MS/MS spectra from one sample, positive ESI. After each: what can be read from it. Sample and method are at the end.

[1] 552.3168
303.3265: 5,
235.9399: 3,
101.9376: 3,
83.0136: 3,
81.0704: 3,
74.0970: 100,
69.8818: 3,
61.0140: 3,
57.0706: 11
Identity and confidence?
Small ions: 74.0970 C4H12N+. Formula candidates: C29H46NO9+ (score 0.42, explains 45%). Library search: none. Retention time: 7.8 min.

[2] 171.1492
171.1494: 68 C9H19N2O+ (precursor),
156.0929: 7,
154.1317: 2,
148.9771: 38,
148.0183: 4,
143.0853: 6,
130.9669: 13,
129.9529: 2,
129.0910: 2,
129.0698: 2,
128.0618: 2,
125.9616: 8,
107.9510: 12,
101.0602: 7,
100.1126: 4,
97.0080: 2,
89.9405: 11,
89.9066: 2,
89.0715: 100 C3H9N2O+ (C6H10 lost),
88.9525: 2,
83.0861: 26 C6H11+ (C3H8N2O lost),
73.0290: 30,
72.0451: 80 C3H6NO+ (C6H13N lost),
69.0705: 5 C5H9+,
67.0548: 2,
57.0706: 30 C4H9+,
57.0340: 4,
55.0549: 10 C4H7+
Identity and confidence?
C9H19N2O+; most likely C9H18N2O as [M+H]+. No structure assigned. Retention time: 7.9 min.
Possible structures for C9H18N2O [M+H]+ (probability): 3-Cyclohexyl-1,1-dimethylurea, CN(C)C(=O)NC1CCCCC1 (0.48) | none of these (0.52)

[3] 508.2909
219.5005: 10,
76.8531: 3,
74.0970: 100 C4H12N+,
73.1122: 3,
57.0705: 10 C4H9+,
51.0488: 2
What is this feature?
Tentative composition C27H42NO8+. Retention time: 7.9 min.

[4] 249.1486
249.1478: 33 C15H21O3+ (precursor),
231.1373: 11,
217.1222: 67 C14H17O2+ (CH4O lost),
203.1428: 12 C14H19O+ (CH2O2 lost),
203.1063: 8,
199.1117: 31 C14H15O+ (CH6O2 lost),
189.1277: 41 C13H17O+ (C2H4O2 lost),
189.0908: 12 C12H13O2+ (C3H8O lost),
175.0756: 31 C11H11O2+ (C4H10O lost),
173.1327: 71 C13H17+ (C2H4O3 lost),
171.1169: 100 C13H15+ (C2H6O3 lost),
161.1323: 15 C12H17+ (C3H4O3 lost),
161.0963: 9 C11H13O+ (C4H8O2 lost),
161.0598: 9 C10H9O2+ (C5H12O lost),
156.0935: 10,
147.0811: 16 C10H11O+,
145.1013: 64 C11H13+,
143.0857: 27 C11H11+,
133.1011: 9 C10H13+,
131.0858: 94 C10H11+,
129.0702: 23 C10H9+,
119.0859: 19 C9H11+,
117.0704: 18 C9H9+,
107.0860: 10 C8H11+,
105.0704: 25 C8H9+,
93.0703: 14 C7H9+,
91.0547: 10 C7H7+,
81.0706: 16 C6H9+
Best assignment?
C15H21O3+; most likely C15H20O3 as [M+H]+. No structure assigned. Retention time: 7.4 min.

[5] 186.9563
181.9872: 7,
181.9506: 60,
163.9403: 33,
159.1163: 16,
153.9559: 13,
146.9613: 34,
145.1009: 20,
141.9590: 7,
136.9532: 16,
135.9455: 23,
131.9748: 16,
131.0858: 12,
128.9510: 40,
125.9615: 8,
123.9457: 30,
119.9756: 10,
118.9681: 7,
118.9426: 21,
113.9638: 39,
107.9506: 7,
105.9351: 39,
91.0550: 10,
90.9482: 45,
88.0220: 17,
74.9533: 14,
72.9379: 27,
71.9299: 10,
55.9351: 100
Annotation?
Likely inorganic or metal-containing ion. Retention time: 7.8 min.

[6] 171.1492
171.1492: 92 C9H19N2O+ (precursor),
156.0937: 13,
148.9770: 42,
148.0189: 2,
147.9657: 2,
147.9438: 2,
143.0857: 7,
130.9664: 14,
128.0616: 2,
125.9610: 8,
120.0233: 3,
115.0542: 2,
111.0805: 2,
111.0440: 2,
107.9509: 9,
107.9018: 1,
100.1125: 2,
89.9403: 8,
89.0714: 100 C3H9N2O+ (C6H10 lost),
84.0859: 1,
83.0861: 33 C6H11+ (C3H8N2O lost),
79.0549: 2,
72.0450: 89 C3H6NO+ (C6H13N lost),
69.0704: 4,
55.0550: 11 C4H7+
Best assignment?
[M+H]+ of C9H18N2O; best candidate, uncertain: 3-Cyclohexyl-1,1-dimethylurea, CN(C)C(=O)NC1CCCCC1. Retention time: 7.5 min.
Possible structures for C9H18N2O [M+H]+ (probability): 3-Cyclohexyl-1,1-dimethylurea, CN(C)C(=O)NC1CCCCC1 (0.55) | none of these (0.45)

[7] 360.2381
303.3238: 6,
251.8161: 4,
232.0801: 7,
195.0765: 4,
121.1019: 5 C9H13+,
121.0651: 5 C8H9O+,
112.9127: 4,
109.0648: 4,
107.0857: 12 C8H11+,
95.0857: 6 C7H11+,
95.0494: 5 C6H7O+,
74.0970: 100 C4H12N+,
57.0707: 12 C4H9+
What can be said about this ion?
Tentative composition C18H34NO6+. Retention time: 7.9 min.

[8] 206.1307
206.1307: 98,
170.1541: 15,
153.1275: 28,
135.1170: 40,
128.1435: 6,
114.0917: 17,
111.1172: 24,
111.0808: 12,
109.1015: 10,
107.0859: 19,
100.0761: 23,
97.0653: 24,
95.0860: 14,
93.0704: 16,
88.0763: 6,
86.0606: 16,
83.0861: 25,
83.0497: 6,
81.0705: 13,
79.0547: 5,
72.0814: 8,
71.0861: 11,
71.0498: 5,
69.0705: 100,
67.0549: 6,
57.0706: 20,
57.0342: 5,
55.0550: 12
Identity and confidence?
Losses from the precursor: HCl to 170.1541. Small ions: 170.1541 C10H20NO+, 153.1275 C10H17O+, 135.1170 C10H15+, 128.1435 C8H18N+, 114.0917 C6H12NO+, 111.1172 C8H15+, 111.0808 C7H11O+, 109.1015 C8H13+, 107.0859 C8H11+, 100.0761 C5H10NO+, 97.0653 C6H9O+, 95.0860 C7H11+, 93.0704 C7H9+, 88.0763 C4H10NO+, 86.0606 C4H8NO+, 83.0861 C6H11+, 83.0497 C5H7O+, 81.0705 C6H9+, 72.0814 C4H10N+, 71.0861 C5H11+, 71.0498 C4H7O+, 69.0705 C5H9+, 67.0549 C5H7+. No formula scored well. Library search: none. Retention time: 7.9 min.

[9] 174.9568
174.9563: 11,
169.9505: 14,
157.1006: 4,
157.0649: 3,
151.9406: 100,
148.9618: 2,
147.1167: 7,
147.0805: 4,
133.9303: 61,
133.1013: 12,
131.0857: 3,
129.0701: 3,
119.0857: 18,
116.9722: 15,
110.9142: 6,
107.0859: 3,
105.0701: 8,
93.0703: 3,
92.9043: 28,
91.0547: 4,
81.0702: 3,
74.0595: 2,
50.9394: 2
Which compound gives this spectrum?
Likely inorganic or metal-containing ion. Retention time: 7.8 min.

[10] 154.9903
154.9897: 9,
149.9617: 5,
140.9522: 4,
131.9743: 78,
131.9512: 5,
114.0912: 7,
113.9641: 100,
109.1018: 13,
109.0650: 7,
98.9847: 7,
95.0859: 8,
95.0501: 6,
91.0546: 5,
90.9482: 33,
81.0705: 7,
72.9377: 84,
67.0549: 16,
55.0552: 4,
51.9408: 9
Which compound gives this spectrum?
Likely inorganic or metal-containing ion. Retention time: 7.6 min.

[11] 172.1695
172.1695: 100 C10H22NO+ (precursor),
149.9404: 1,
148.9770: 18,
148.9439: 1,
131.9299: 1,
130.9665: 6,
130.1591: 21 C8H20N+ (C2H2O lost),
125.9610: 4,
116.1072: 27 C6H14NO+ (C4H8 lost),
109.1015: 1,
107.9507: 5,
90.9037: 1,
89.9404: 6,
89.9068: 1,
89.0713: 1,
86.0971: 1,
74.0970: 3 C4H12N+ (C6H10O lost),
72.0449: 1,
71.9297: 1,
67.0547: 1,
60.0450: 12 C2H6NO+,
57.0705: 6 C4H9+
Annotation?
[M+H]+ of C10H21NO; best candidate, uncertain: N,N-Dibutylacetamide, CCCCN(CCCC)C(C)=O. Likely class: Carboxylic acids and derivatives. Retention time: 7.5 min.
Possible structures for C10H21NO [M+H]+ (probability): N,N-Dibutylacetamide, CCCCN(CCCC)C(C)=O (0.67) | none of these (0.33)

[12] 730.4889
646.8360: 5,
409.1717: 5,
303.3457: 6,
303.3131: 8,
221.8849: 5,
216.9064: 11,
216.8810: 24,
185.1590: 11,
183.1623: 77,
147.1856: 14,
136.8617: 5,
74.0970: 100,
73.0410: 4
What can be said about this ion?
Small ions: 74.0970 C4H12N+. Formula candidates: C42H68NO9+ (score 0.18, explains 37%). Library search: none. Retention time: 7.6 min.

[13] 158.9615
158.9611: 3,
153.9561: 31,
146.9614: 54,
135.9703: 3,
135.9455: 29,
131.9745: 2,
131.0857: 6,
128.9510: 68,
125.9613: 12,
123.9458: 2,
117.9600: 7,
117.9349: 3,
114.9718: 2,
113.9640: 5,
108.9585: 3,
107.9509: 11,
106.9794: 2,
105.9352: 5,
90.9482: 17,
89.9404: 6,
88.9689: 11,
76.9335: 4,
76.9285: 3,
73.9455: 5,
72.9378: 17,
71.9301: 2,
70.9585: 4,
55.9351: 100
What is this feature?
Likely inorganic or metal-containing ion. Retention time: 7.7 min.

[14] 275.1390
275.1360: 3,
257.1541: 2,
257.1197: 2,
229.1594: 2,
229.1234: 2,
215.1435: 1,
215.1074: 1,
191.0705: 2,
187.1113: 2,
173.0963: 3,
169.1012: 2,
159.1171: 2,
159.0817: 2,
157.1017: 2,
153.1024: 11 C8H13N2O+,
145.1015: 2,
133.1016: 1,
126.0917: 2,
125.1077: 6 C7H13N2+,
123.0446: 3,
123.0210: 2,
109.0660: 1,
105.0339: 100 C7H5O+,
95.0497: 2,
86.0607: 11 C4H8NO+,
81.0704: 1,
69.0342: 2,
58.0659: 11 C3H8N+
What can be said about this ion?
Tentative composition C15H19N2O3+. Retention time: 7.5 min.

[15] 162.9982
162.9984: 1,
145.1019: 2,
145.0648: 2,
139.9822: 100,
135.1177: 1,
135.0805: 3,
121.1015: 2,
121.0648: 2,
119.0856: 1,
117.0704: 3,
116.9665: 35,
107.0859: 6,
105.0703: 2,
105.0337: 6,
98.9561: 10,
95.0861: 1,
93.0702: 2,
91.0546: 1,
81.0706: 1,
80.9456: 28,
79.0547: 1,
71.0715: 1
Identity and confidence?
Likely inorganic or metal-containing ion. This scan alone may not settle the call. Retention time: 7.8 min.

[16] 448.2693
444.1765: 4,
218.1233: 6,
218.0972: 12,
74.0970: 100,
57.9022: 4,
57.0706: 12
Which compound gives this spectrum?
Small ions: 74.0970 C4H12N+. Formula candidates: C25H38NO6+ (score 0.49, explains 58%). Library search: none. Retention time: 7.8 min.

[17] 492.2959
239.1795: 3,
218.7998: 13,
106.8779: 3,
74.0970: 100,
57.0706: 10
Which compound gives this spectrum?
Small ions: 74.0970 C4H12N+. Formula candidates: C27H42NO7+ (score 0.33, explains 49%). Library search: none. Retention time: 7.7 min.

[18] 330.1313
330.1316: 92 C16H21NNaO5+ (precursor),
220.2631: 9,
208.0944: 18 C9H15NNaO3+,
150.0527: 100 C6H9NNaO2+,
145.0257: 4 C7H6NaO2+,
122.8677: 4,
81.0315: 10 C3H6NaO+,
74.0969: 14 C4H12N+,
70.0735: 4
Annotation?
Tentative composition C16H21NNaO5+. Retention time: 7.7 min.

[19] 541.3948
303.3348: 7,
299.2566: 4,
217.8635: 7,
217.8390: 8,
161.0955: 4,
117.0911: 18 C6H13O2+,
74.0970: 36,
59.0498: 100 C3H7O+,
57.0707: 5 C4H9+,
57.0343: 7 C3H5O+
Annotation?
[M+H]+ of C27H56O10, probably PPG (9), CC(O)COC(C)COC(C)COC(C)COC(C)COC(C)COC(C)COC(C)COC(C)CO. Retention time: 7.7 min.
Possible structures for C27H56O10 [M+H]+ (probability): PPG (9), CC(O)COC(C)COC(C)COC(C)COC(C)COC(C)COC(C)COC(C)COC(C)CO (0.71) | none of these (0.29)

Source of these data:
Source given for the study: environmental samples
Instrument: Q Exactive HF
Preparation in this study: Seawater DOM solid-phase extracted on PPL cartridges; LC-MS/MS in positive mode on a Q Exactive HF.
Extract: PPL solid-phase extraction
Setting: incubation experiment E2
Method: LC-MS/MS positive mode, Q Exactive HF
Material: seawater dissolved organic matter
Project: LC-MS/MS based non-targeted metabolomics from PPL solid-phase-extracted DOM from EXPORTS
